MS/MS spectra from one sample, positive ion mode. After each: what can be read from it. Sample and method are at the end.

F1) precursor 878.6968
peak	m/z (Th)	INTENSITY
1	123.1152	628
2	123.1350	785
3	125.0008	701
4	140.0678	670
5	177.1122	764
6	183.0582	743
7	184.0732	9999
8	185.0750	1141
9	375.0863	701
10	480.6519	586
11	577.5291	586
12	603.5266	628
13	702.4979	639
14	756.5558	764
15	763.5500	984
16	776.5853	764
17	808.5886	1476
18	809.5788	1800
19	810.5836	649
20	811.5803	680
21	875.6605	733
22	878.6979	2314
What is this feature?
Likely the lipid PC O-44:5 (C52H96NO7P, [M+H]+). (p = 0.80). tR 137 s.
Peaks:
  m/z 878.6979 C52H97NO7P+ (precursor)
  m/z 577.5291 C34H74O4P+
  m/z 125.0008 C2H6O4P+

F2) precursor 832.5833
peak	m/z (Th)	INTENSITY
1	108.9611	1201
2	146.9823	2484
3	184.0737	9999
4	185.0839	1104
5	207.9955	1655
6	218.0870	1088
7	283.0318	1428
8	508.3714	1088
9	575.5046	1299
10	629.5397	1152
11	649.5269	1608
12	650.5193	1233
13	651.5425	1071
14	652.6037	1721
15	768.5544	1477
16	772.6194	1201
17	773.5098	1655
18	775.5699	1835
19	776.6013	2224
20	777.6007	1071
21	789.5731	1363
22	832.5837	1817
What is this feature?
Tentative composition C48H83NO8P+. (p = 0.74). tR 140 s.
Peaks:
  m/z 832.5837 C48H83NO8P+ (precursor)
  m/z 773.5098 C45H74O8P+ (C3H9N lost)
  m/z 768.5544 C43H79NO8P+ (C5H4 lost)
  m/z 652.6037 C44H78NO2+
  m/z 575.5046 C37H67O4+
  m/z 185.0839 C12H11NO+•

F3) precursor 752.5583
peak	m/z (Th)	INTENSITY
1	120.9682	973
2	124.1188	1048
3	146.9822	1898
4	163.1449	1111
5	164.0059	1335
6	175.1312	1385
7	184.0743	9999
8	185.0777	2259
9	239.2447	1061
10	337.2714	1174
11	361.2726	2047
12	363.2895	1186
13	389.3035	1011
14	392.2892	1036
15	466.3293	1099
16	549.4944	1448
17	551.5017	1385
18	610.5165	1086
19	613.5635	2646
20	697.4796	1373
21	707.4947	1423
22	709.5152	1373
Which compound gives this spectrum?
Tentative composition C43H79NO7P+. Likely class: Glycerophospholipids. (p = 0.81). tR 142 s.
Peaks:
  m/z 709.5152 C41H74O7P+ (C2H5N lost)
  m/z 551.5017 C35H67O4+
  m/z 466.3293 C23H49NO6P+
  m/z 392.2892 C24H40O4+•
  m/z 389.3035 C25H41O3+
  m/z 363.2895 C23H39O3+
  m/z 361.2726 C23H37O3+
  m/z 337.2714 C21H37O3+
  m/z 120.9682 C2H2O4P+

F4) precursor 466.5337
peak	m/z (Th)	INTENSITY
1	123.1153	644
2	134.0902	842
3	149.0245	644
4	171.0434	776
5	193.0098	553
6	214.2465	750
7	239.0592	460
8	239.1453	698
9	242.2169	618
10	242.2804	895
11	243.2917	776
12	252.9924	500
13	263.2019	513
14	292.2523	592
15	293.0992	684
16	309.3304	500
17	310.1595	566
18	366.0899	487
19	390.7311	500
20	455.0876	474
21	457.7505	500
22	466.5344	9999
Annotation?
Tentative composition C32H68N+. tR 143 s.

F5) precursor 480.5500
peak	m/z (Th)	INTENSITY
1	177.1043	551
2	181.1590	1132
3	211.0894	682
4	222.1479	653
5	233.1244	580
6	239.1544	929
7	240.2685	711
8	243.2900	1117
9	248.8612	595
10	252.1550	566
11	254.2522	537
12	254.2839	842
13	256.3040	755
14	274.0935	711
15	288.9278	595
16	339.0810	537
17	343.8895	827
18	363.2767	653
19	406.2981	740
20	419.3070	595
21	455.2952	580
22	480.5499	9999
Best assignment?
Tentative composition C33H70N+. tR 146 s.

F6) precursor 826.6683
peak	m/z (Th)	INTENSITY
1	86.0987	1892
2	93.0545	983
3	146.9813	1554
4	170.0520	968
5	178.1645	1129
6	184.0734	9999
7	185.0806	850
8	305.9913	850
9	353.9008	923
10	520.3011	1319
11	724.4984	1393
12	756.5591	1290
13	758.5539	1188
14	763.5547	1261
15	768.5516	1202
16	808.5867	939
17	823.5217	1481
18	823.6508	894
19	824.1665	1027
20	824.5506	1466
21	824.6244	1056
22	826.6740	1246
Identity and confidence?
Likely the lipid PC O-40:3 (C48H92NO7P, [M+H]+). Some main peaks are unassigned, so the spectrum may be mixed. tR 168 s.

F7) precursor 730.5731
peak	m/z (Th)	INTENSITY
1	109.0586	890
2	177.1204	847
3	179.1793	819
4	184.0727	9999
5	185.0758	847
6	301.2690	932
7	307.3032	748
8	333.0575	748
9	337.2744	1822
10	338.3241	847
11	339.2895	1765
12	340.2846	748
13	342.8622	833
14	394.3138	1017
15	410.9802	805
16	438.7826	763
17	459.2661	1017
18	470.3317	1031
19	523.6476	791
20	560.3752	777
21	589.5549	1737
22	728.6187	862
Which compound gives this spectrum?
Tentative composition C41H81NO7P+. (p = 0.89). tR 198 s.
Peaks:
  m/z 589.5549 C39H73O3+
  m/z 340.2846 C20H38NO3+
  m/z 339.2895 C21H39O3+
  m/z 337.2744 C21H37O3+
  m/z 179.1793 C13H23+

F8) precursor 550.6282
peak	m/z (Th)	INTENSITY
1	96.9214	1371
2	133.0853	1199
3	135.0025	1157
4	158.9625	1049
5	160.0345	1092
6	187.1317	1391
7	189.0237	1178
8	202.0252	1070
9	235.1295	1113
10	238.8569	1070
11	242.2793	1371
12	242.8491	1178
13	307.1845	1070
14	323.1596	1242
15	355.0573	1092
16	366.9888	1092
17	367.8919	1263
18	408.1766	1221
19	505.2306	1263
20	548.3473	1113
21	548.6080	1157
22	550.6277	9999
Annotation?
Tentative composition C38H80N+. Some main peaks are unassigned, so the spectrum may be mixed. tR 199 s.

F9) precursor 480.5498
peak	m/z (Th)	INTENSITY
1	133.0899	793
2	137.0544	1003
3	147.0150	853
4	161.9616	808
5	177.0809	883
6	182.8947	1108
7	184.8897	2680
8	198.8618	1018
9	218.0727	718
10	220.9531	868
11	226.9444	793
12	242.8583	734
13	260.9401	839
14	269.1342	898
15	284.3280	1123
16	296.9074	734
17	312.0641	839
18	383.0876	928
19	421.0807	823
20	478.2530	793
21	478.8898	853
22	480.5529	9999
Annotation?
Tentative composition C33H70N+. tR 204 s.

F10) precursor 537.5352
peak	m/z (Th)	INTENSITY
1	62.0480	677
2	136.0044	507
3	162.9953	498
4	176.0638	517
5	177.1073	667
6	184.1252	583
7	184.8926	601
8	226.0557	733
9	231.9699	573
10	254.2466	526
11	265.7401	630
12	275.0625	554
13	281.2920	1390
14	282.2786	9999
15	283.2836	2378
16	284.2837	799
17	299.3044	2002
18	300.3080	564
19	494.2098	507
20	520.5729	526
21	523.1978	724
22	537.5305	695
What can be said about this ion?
Tentative composition C34H69N2O2+. (p = 0.57). tR 205 s.
Possible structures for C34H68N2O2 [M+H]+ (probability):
  N-[2-(hexadecanoylamino)ethyl]hexadecanamide, CCCCCCCCCCCCCCCC(=O)NCCNC(=O)CCCCCCCCCCCCCCC (0.33)
  other (0.67)
Peaks:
  m/z 537.5305 C34H69N2O2+ (precursor)
  m/z 299.3044 C18H39N2O+
  m/z 282.2786 C18H36NO+
  m/z 254.2466 C16H32NO+

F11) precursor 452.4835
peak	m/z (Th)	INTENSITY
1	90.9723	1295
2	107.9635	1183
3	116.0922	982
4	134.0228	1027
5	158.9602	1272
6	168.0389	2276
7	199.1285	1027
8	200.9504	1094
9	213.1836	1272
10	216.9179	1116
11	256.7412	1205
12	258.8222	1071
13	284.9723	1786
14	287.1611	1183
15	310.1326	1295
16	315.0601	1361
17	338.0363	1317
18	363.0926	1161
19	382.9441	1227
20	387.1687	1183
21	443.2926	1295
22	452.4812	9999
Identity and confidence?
Tentative composition C30H62NO+. A better scan would help confirm this. Some main peaks are unassigned, so the spectrum may be mixed. tR 207 s.

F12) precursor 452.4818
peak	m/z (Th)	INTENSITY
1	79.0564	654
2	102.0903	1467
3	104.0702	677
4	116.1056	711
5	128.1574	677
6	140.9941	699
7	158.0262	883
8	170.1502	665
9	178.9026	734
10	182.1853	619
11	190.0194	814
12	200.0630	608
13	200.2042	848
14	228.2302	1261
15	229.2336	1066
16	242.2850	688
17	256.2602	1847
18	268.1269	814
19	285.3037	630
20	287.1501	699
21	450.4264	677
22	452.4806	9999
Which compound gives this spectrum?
Tentative composition C30H62NO+. tR 212 s.

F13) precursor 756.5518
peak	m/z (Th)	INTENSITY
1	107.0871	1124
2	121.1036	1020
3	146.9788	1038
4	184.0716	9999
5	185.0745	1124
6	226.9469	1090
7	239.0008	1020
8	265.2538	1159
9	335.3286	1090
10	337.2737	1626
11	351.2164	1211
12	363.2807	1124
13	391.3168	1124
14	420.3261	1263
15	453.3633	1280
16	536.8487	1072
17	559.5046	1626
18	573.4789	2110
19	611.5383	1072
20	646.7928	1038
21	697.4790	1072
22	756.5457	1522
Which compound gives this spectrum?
Tentative composition C42H79NO8P+. Likely class: Glycerophospholipids. (p = 0.81). tR 213 s.
Peaks:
  m/z 756.5457 C42H79NO8P+ (precursor)
  m/z 697.4790 C39H70O8P+ (C3H9N lost)
  m/z 611.5383 C41H71O3+
  m/z 559.5046 C37H67O3+
  m/z 420.3261 C22H47NO4P+
  m/z 351.2164 C20H31O5+
  m/z 337.2737 C21H37O3+
  m/z 335.3286 C23H43O+
  m/z 265.2538 C18H33O+

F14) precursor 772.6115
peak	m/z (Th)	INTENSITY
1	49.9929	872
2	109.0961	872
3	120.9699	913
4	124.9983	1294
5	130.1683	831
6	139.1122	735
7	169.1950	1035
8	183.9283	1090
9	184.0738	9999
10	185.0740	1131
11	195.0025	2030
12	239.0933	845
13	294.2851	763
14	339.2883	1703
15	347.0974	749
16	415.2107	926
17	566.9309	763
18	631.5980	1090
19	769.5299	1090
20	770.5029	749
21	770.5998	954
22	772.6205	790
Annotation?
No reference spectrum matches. No formula scored well. tR 217 s.

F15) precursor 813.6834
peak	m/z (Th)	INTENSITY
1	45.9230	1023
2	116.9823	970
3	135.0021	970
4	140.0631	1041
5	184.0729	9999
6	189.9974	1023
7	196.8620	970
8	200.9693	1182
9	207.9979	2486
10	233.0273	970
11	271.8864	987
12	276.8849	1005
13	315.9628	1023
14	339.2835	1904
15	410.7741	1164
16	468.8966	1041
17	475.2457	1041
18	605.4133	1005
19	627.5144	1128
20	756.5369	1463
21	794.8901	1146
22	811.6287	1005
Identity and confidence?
Ion C47H94N2O6P+, likely [M+H]+ of C47H93N2O6P; structure open. tR 230 s.

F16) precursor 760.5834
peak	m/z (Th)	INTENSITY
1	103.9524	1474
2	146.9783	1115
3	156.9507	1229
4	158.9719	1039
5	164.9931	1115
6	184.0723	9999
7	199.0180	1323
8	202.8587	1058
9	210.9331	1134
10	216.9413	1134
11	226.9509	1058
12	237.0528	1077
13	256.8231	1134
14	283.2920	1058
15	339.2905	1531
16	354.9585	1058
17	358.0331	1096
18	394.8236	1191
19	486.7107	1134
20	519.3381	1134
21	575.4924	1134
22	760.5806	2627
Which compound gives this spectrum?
Likely the lipid PC 34:1 (C42H82NO8P, [M+H]+). tR 248 s.

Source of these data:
MS platform: maXis
Method: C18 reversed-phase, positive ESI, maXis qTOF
Run type: blank
Title: Cross Sectional CF Sputum Samples
